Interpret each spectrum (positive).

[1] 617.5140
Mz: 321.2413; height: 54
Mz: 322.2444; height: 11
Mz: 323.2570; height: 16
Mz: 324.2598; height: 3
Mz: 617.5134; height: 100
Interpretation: C37H70NaO5+; most likely C37H70O5 as [M+Na]+. No structure assigned. It comes off at 10.9 min.

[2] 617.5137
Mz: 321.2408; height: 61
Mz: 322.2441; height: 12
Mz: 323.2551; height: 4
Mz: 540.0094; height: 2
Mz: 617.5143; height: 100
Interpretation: C37H70NaO5+; most likely C37H70O5 as [M+Na]+. No structure assigned. It comes off at 10.9 min.

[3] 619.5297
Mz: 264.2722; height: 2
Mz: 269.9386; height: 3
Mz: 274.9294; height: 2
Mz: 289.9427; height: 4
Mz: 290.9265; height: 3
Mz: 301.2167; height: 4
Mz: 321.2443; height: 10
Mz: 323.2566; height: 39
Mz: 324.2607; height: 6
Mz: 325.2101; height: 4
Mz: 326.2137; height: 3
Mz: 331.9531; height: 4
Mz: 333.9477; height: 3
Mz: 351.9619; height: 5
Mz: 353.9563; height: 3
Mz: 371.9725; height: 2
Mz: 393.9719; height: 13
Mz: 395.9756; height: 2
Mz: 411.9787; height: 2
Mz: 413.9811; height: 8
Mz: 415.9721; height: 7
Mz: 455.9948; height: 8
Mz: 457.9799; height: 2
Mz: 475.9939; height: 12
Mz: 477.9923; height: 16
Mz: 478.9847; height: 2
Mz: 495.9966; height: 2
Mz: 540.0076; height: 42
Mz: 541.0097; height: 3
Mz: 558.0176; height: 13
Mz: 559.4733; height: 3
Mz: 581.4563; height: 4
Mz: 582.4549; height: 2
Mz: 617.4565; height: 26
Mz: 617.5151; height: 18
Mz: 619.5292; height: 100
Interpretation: Tentative composition C37H72NaO5+. Another ion of the same compound would help confirm this. It comes off at 10.9 min.

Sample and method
Organism: Homo sapiens
Acquired on: maXis
Preparation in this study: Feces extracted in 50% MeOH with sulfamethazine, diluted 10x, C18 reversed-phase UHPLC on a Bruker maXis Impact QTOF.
This injection: material: feces; clinical group: HIV infection with opioid and methamphetamine addiction; treatment: no buffer; method: C18 RP-UHPLC, Bruker maXis Impact; extract: 50% methanol
Dataset: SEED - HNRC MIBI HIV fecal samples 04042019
